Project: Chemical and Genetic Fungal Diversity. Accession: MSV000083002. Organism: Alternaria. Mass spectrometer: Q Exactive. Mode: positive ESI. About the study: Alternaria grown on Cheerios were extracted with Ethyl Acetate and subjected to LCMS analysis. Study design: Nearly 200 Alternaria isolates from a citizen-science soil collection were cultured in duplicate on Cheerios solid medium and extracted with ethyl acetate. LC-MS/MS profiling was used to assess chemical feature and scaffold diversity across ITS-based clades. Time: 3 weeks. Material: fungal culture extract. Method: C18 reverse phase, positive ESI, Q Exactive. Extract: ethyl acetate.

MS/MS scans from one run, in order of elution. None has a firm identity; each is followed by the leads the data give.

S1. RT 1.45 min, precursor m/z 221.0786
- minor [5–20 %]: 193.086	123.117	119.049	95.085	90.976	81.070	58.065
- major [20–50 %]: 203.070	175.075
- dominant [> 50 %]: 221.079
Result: Best ion formula, uncertain: C10H14NaO4+. This ion alone may not settle the call.

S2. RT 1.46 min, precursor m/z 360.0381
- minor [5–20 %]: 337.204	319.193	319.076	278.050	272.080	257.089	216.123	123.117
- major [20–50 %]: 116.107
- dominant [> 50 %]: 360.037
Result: By mass alone: 123.117 C9H15+, 116.107 C6H14NO+. No formula scored well. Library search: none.

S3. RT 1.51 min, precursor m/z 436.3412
- minor [5–20 %]: 373.030	372.039	174.195	167.034 [C8H7O4+]	103.061	71.085 [C5H11+]
- dominant [> 50 %]: 149.023 [C8H5O3+]
Result: Ion C26H46NO4+, likely [M+NH4]+ of C26H42O4; structure open. Class: Benzene and substituted derivatives. Confidence 0.80.
Candidates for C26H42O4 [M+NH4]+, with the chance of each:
- 13% Dinonyl phthalate, CCCCCCCCCOC(=O)c1ccccc1C(=O)OCCCCCCCCC
- 4% Di(2,6-dimethyl-4-heptyl) phthalate, CC(C)CC(CC(C)C)OC(=O)c1ccccc1C(=O)OC(CC(C)C)CC(C)C
- 83% not listed

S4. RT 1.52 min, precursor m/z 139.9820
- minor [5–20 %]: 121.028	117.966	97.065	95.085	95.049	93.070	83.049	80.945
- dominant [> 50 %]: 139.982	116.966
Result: No formula scored well. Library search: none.

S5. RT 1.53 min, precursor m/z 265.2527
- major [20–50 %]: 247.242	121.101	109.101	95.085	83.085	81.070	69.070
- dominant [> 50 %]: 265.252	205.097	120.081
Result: Precursor loses H2O to 247.242. By mass alone: 109.101 C8H13+, 95.085 C7H11+, 83.085 C6H11+, 81.070 C6H9+, 69.070 C5H9+. No formula scored well. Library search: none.

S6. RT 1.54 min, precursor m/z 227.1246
- trace [≤ 5 %]: 227.121	197.114 [C7H13N6O+ (loss of CH2O)]	166.092	152.077	84.056
- major [20–50 %]: 195.098 [C7H11N6O+ (loss of CH4O)]
- dominant [> 50 %]: 165.088 [C6H9N6+ (loss of C2H6O2)]	151.072
Result: Best ion formula, uncertain: C8H15N6O2+. This ion alone may not settle the call. Confidence 0.57.

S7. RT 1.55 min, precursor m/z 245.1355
- trace [≤ 5 %]: 161.132	147.117
- minor [5–20 %]: 227.125 [C8H15N6O2+ (loss of H2O)]	213.109 [C7H13N6O2+ (loss of CH4O)]	183.099 [C6H11N6O+ (loss of C2H6O2)]	133.101
- major [20–50 %]: 195.099 [C7H11N6O+ (loss of CH6O2)]	86.096 [C5H12N+]
- dominant [> 50 %]: 165.088 [C6H9N6+ (loss of C2H8O3)]	151.072
Result: Best ion formula, uncertain: C8H17N6O3+. Confidence 0.56.

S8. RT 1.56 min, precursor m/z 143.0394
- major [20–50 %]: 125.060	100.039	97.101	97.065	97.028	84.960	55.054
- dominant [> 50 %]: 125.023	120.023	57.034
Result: By mass alone: 97.065 C6H9O+. No formula scored well. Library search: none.

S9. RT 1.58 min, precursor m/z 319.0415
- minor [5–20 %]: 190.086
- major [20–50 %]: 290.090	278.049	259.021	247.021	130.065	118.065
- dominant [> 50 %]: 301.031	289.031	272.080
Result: Best ion formula, uncertain: C13H12NaO8+. A better scan would help confirm this. Some main peaks are unassigned, so the spectrum may be mixed.

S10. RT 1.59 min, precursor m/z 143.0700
- major [20–50 %]: 143.070 [C7H11O3+ precursor]	125.059 [C7H9O2+ (loss of H2O)]	97.101	97.065 [C6H9O+ (loss of CH2O2)]	97.028 [C5H5O2+ (loss of C2H6O)]	84.960	55.054 [C4H7+ (loss of C3H4O3)]
- dominant [> 50 %]: 125.023	120.023	57.034 [C3H5O+ (loss of C4H6O2)]
Result: Ion C7H11O3+, likely [M+H]+ of C7H10O3; structure open. Confidence 0.74.

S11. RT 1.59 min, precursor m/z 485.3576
- trace [≤ 5 %]: 184.169 [C11H22NO+ (*C1CC(C)(C)N(CCO)C(C)(C)C1)]	103.094	84.081
- minor [5–20 %]: 302.196 [C15H28NO5+ (*OC(=O)CCC(=O)OC1CC(C)(C)N(CCO)C(C)(C)C1)]	128.107 [C7H14NO+]	123.116 [C9H15+]
- major [20–50 %]: 485.357 [C26H49N2O6+ precursor]
- dominant [> 50 %]: 102.091 [C5H12NO+]
Result: Likely CC1(C)CC(OC(=O)CCC(=O)OC2CC(C)(C)N(CCO)C(C)(C)C2)CC(C)(C)N1CCO (C26H48N2O6, [M+H]+). Class: Piperidines. Confidence 0.72.
Candidates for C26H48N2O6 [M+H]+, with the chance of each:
- 72% CC1(C)CC(OC(=O)CCC(=O)OC2CC(C)(C)N(CCO)C(C)(C)C2)CC(C)(C)N1CCO
- 4% CCON1C(C)(C)CC(OC(=O)CCC(=O)OC2CC(C)(C)N(OCC)C(C)(C)C2)CC1(C)C
- 24% not listed

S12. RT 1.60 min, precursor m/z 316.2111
- minor [5–20 %]: 299.034	287.034	257.024	176.091 [C7H14NO4+]	159.065 [C7H11O4+]	116.107 [C6H14NO+]
- major [20–50 %]: 123.117 [C9H15+]
- dominant [> 50 %]: 316.211 [C16H30NO5+ precursor]	216.123 [C10H18NO4+]	102.091 [C5H12NO+]
Result: Tentatively COC(=O)CCC(=O)OCCN1C(C)(C)CC(O)CC1(C)C (C16H29NO5, [M+H]+). Confidence 0.59.
Candidates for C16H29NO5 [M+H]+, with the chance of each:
- 59% COC(=O)CCC(=O)OCCN1C(C)(C)CC(O)CC1(C)C
- 7% C=C(CC(=O)OC)OOCCN1C(C)(C)CC(O)CC1(C)C
- 5% COC(=O)CCC(=O)OCCN1C(C)(C)CCC(O)C1(C)C
- 29% not listed

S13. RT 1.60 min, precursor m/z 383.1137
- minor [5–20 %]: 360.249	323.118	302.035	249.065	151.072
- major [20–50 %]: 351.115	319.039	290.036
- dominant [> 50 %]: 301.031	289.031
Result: No formula scored well. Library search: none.

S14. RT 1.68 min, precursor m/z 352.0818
- minor [5–20 %]: 317.045 [C13H15Cl2N2O3+ (loss of H2O + NH3)]	300.037	288.036	245.024 [C10H11Cl2N2O+]	190.086 [C11H12NO2+]	130.065 [C9H8N+]	118.065 [C8H8N+]
- major [20–50 %]: 257.024 [C11H11Cl2N2O+ (loss of C2H9NO3)]
- dominant [> 50 %]: 299.034 [C13H13Cl2N2O2+ (loss of 2 H2O + NH3)]	287.034 [C12H13Cl2N2O2+ (loss of CH7NO2)]
Result: Tentatively CC(=O)Nc1ccc(C(O)C(CO)NC(=O)C(Cl)Cl)cc1 (C13H16Cl2N2O4, [M+NH4]+). Class: Benzene and substituted derivatives. Confidence 0.67.
Candidates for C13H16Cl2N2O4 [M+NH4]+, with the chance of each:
- 67% CC(=O)Nc1ccc(C(O)C(CO)NC(=O)C(Cl)Cl)cc1
- 3% CC(=O)Nc1cccc(C(O)C(CO)NC(=O)C(Cl)Cl)c1 (in silico)
- 30% not listed

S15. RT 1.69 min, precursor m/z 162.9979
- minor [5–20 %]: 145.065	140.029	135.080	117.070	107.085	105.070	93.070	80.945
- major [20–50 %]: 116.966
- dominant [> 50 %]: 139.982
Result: Likely inorganic or metal-containing ion. A better scan would help confirm this. Confidence 0.78.
